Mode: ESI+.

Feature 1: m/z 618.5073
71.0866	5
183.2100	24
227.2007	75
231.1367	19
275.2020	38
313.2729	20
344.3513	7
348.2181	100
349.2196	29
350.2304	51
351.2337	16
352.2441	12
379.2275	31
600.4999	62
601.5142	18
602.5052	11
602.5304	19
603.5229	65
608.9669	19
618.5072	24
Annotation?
Ion formula probably C38H68NO5+. A better scan would help confirm this. Eluted at 10.2 min.

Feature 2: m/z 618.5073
57.0715	48
74.0593	32	C3H8NO+
75.0635	41
81.0689	31	C6H9+
94.0650	45	C6H8N+
133.1003	42	C10H13+
137.0587	31	C8H9O2+
149.0944	25
153.0513	35
198.0872	42	C10H14O4+•
211.1472	17	C16H19+
227.1995	100	C14H27O2+
231.1763	27
235.1103	14	C17H15O+
276.1639	12
276.1969	30
348.2174	27
349.2181	14
350.2331	61
499.3574	23
600.4988	43	C38H66NO4+
602.5005	21
Which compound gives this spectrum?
Ion formula probably C38H68NO5+. (p = 0.60). Eluted at 10.2 min.

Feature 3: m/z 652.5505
57.0345	13
71.0857	12	C5H11+
74.0602	21
95.0850	30	C7H11+
105.0692	24	C8H9+
107.0857	22	C8H11+
109.0638	19	C7H9O+
111.0436	28	C6H7O2+
111.0809	24	C7H11O+
125.0592	40	C7H9O2+
131.0835	15
136.0848	15
137.0584	100	C8H9O2+
138.0610	14
145.1002	15	C11H13+
148.1101	17
150.0993	16
163.1114	13	C11H15O+
248.1988	28	C16H26NO+
276.1939	76	C17H26NO2+
277.1986	22
350.2336	33
What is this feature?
Ion formula probably C39H74NO6+. (p = 0.69). Eluted at 10.3 min.

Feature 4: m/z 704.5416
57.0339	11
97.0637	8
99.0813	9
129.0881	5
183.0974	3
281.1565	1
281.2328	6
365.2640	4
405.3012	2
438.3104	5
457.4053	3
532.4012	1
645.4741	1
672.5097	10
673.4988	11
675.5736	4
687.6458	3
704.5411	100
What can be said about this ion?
Neutral losses: CH5N to 673.4988, CH4O to 672.5097. Low-mass fragments fit 57.0339 C3H5O+. No formula scored well. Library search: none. Eluted at 10.3 min.

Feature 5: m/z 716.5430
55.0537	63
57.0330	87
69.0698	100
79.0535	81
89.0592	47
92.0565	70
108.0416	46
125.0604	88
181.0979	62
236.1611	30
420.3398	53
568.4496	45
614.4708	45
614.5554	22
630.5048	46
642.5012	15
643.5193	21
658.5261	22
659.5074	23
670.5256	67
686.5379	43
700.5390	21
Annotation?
Low-mass fragments fit 89.0592 C4H9O2+, 79.0535 C6H7+, 69.0698 C5H9+, 57.0330 C3H5O+, 55.0537 C4H7+. No formula scored well. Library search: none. Eluted at 10.3 min.

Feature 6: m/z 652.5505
56.0487	12
57.0712	10
67.0545	11	C5H7+
71.0851	16	C5H11+
74.0600	11
95.0846	12	C7H11+
107.0469	9
137.0610	16
145.0836	11
149.1312	9	C11H17+
161.0962	11	C11H13O+
164.0782	11
250.1865	21
276.1948	29	C17H26NO2+
331.3356	10	C24H43+
341.2029	9
350.2326	100	C20H32NO4+
351.2352	61
588.4946	19	C37H66NO4+
591.5035	10
602.5095	13	C38H68NO4+
603.5104	10
Which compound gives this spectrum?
Ion formula probably C39H74NO6+. (p = 0.87). Eluted at 10.3 min.

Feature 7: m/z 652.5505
55.0533	34	C4H7+
56.0500	41
57.0345	44
57.0701	93	C4H9+
71.0853	81	C5H11+
74.0602	61
83.0862	42
85.0106	39
92.0695	55
97.1030	46
107.0860	45
119.0836	35
123.0798	36	C8H11O+
125.0573	100
133.0875	54
137.0592	77	C8H9O2+
144.0863	52
149.0973	72
232.1794	37
248.2001	54	C16H26NO+
276.1968	70
350.2314	78	C20H32NO4+
What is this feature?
Ion formula probably C39H74NO6+. A better scan would help confirm this. (p = 0.85). Eluted at 10.3 min.

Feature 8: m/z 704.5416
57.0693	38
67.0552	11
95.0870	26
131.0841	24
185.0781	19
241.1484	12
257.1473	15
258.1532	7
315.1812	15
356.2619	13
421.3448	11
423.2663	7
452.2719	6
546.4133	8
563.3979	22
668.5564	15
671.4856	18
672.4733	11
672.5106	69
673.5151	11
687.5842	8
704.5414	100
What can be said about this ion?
Neutral losses: CH4O to 672.5106. Low-mass fragments fit 131.0841 C10H11+, 57.0693 C4H9+. No formula scored well. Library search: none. Eluted at 10.3 min.

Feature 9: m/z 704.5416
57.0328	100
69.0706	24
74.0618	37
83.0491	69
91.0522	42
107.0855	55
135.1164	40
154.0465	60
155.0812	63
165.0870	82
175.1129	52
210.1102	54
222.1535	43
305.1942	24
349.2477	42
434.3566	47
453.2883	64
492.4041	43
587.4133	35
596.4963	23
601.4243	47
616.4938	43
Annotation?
Low-mass fragments fit 135.1164 C10H15+, 107.0855 C8H11+, 83.0491 C5H7O+, 57.0328 C3H5O+. No formula scored well. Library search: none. Eluted at 10.3 min.

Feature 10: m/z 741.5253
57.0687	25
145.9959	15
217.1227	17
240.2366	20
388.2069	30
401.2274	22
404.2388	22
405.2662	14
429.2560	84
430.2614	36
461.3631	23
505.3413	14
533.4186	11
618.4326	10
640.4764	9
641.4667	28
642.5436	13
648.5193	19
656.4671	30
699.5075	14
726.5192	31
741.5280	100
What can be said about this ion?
Ion formula probably C43H74NaO8+. Another ion of the same compound would help confirm this. Eluted at 10.3 min.

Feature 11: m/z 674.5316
79.0537	18	C6H7+
123.0803	7	C8H11O+
159.1166	22	C12H15+
162.0978	28
177.1239	24	C10H18NaO+
196.0967	26	C10H14NO3+
205.1213	29	C13H17O2+
316.1852	15	C17H27NNaO3+
344.2224	12
350.2017	3
379.2900	18
418.2731	12
588.4499	8
642.5121	5
643.5173	14
646.5332	13	C38H73NNaO5+
647.5041	10
656.5278	15
658.5211	7
674.5261	100	C39H73NNaO6+ (precursor)
Identity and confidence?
Ion formula probably C39H73NNaO6+. Another ion of the same compound would help confirm this. (p = 0.85). Eluted at 10.3 min.

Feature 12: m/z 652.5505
71.0842	6
74.0588	11	C3H8NO+
111.1186	13
157.0980	9
184.1182	6
235.1652	8
239.1442	7
268.1911	8
344.3506	13	C21H46NO2+
350.2320	100	C20H32NO4+
351.2343	35
382.2560	8	C21H36NO5+
397.3297	7	C24H45O4+
438.3921	6	C27H52NO3+
453.3514	5
465.3558	8	C28H49O5+
602.5095	51	C38H68NO4+
603.5137	15
607.5078	19
620.5232	59	C38H70NO5+
621.5275	38	C38H71NO5+•
622.5267	7
What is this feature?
C39H74NO6+; most likely C39H73NO6 as [M+H]+. No structure assigned. (p = 0.75). Eluted at 10.3 min.

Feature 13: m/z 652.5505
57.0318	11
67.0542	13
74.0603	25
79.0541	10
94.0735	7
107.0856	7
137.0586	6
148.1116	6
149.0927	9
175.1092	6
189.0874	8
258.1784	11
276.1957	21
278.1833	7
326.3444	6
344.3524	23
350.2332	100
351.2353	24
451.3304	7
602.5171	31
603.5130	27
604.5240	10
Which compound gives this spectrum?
Ion formula probably C39H74NO6+. A better scan would help confirm this. Eluted at 10.3 min.

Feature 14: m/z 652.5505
55.0551	53
57.0688	74	C4H9+
69.0682	46
74.0591	100
76.0761	30
83.0665	31
85.1009	40	C6H13+
95.0844	30	C7H11+
96.0797	24
97.0650	51	C6H9O+
99.0805	32	C6H11O+
111.0430	98	C6H7O2+
123.1146	37
125.0612	68
137.0586	73	C8H9O2+
145.1009	42	C11H13+
149.0954	32	C10H13O+
151.0768	24
161.0939	33
276.1938	81	C17H26NO2+
277.1990	25
350.2316	26	C20H32NO4+
Annotation?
Ion formula probably C39H74NO6+. (p = 0.69). Eluted at 10.3 min.

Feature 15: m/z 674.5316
55.0165	7
81.0336	3	C5H5O+
109.0484	5	C3H9O4+
123.0805	4	C8H11O+
167.0906	2	C6H15O5+
238.1497	2
294.2330	2	C22H30+•
349.1946	3
351.2613	7
407.2850	1
435.3621	3
477.4049	2
518.4487	4
532.4664	1	C32H63NNaO3+
599.5085	4
603.4411	2	C34H62NNaO6+•
616.5220	2	C37H71NNaO4+
642.5056	6	C38H69NNaO5+
656.5181	8	C39H71NNaO5+
657.5255	13	C39H72NNaO5+•
658.5478	2
674.5299	100	C39H73NNaO6+ (precursor)
Annotation?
C39H73NNaO6+; most likely C39H73NO6 as [M+Na]+. No structure assigned. Another ion of the same compound would help confirm this. (p = 0.73). Eluted at 10.3 min.

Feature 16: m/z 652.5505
241.1552	5
277.1789	7	C17H25O3+
283.1322	4
295.2476	4
344.3517	22	C21H46NO2+
350.2319	100	C20H32NO4+
351.2365	44
382.2559	15	C21H36NO5+
469.3830	5
602.5142	45	C38H68NO4+
603.5153	23
604.5233	7
620.5245	82	C38H70NO5+
621.5255	75
622.5288	22
652.5469	6	C39H74NO6+ (precursor)
Which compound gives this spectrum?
C39H74NO6+; most likely C39H73NO6 as [M+H]+. No structure assigned. (p = 0.77). Eluted at 10.3 min.

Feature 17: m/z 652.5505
56.0499	7
57.0697	11	C4H9+
71.0869	4
74.0596	11
111.0428	9	C6H7O2+
137.0597	12	C8H9O2+
203.1785	10	C15H23+
276.1943	33	C17H26NO2+
277.1986	9
344.3509	8	C21H46NO2+
350.2314	100	C20H32NO4+
351.2342	23
352.2364	7
602.5109	19	C38H68NO4+
603.5165	12	C38H69NO4+•
Best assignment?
Ion formula probably C39H74NO6+. A better scan would help confirm this. (p = 0.85). Eluted at 10.3 min.

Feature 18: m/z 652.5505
55.0177	9	C3H3O+
55.0541	9	C4H7+
57.0327	24	C3H5O+
57.0698	15	C4H9+
67.0535	18	C5H7+
71.0848	9	C5H11+
74.0596	47
76.0625	9
81.0698	25	C6H9+
83.0849	10	C6H11+
93.0693	11	C7H9+
109.0641	9	C7H9O+
111.0432	38	C6H7O2+
111.0805	13	C7H11O+
125.0596	15	C7H9O2+
135.0806	9	C9H11O+
137.0587	100	C8H9O2+
203.1779	9	C15H23+
248.2003	20	C16H26NO+
276.1939	32	C17H26NO2+
277.1985	29	C14H29O5+
350.2276	32
Which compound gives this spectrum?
Ion formula probably C39H74NO6+. A better scan would help confirm this. (p = 0.83). Eluted at 10.3 min.

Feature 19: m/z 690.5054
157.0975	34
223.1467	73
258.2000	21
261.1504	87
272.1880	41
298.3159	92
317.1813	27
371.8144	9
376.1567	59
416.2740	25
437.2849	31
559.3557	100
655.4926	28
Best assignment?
Ion formula probably C39H73KNO6+. Another ion of the same compound would help confirm this. Eluted at 10.3 min.

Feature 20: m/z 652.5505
344.3521	11	C21H46NO2+
350.2326	100	C20H32NO4+
351.2355	31
382.2571	5	C21H36NO5+
602.5139	31	C38H68NO4+
603.5151	13
604.5182	6
620.5236	66	C38H70NO5+
621.5273	55	C38H71NO5+•
622.5314	9
652.5470	6	C39H74NO6+ (precursor)
Identity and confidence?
C39H74NO6+; most likely C39H73NO6 as [M+H]+. No structure assigned. (p = 0.78). Eluted at 10.3 min.

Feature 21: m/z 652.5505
56.0495	6
57.0694	9	C4H9+
74.0593	8
125.0593	7	C7H9O2+
137.0597	10	C8H9O2+
276.1949	23	C17H26NO2+
277.1946	6	C21H25+
345.3572	5
350.2320	100	C20H32NO4+
351.2349	22
602.5146	15	C38H68NO4+
603.5172	6
Identity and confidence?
Ion formula probably C39H74NO6+. A better scan would help confirm this. (p = 0.85). Eluted at 10.3 min.

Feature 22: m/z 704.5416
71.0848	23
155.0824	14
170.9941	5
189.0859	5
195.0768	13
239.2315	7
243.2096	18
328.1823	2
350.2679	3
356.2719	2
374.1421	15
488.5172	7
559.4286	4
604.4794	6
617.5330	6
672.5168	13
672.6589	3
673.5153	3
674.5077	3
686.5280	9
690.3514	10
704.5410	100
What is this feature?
Neutral losses: H2O to 686.5280. Low-mass fragments fit 71.0848 C5H11+. No formula scored well. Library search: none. Eluted at 10.3 min.

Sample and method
Sample origin: Tunicata
Mass spectrometer: 6545 Q-TOF LC/MS
Preparation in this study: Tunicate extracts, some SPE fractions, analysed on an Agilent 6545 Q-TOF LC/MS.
Method: Agilent 6545 Q-TOF LC/MS
Material: tunicate
Study: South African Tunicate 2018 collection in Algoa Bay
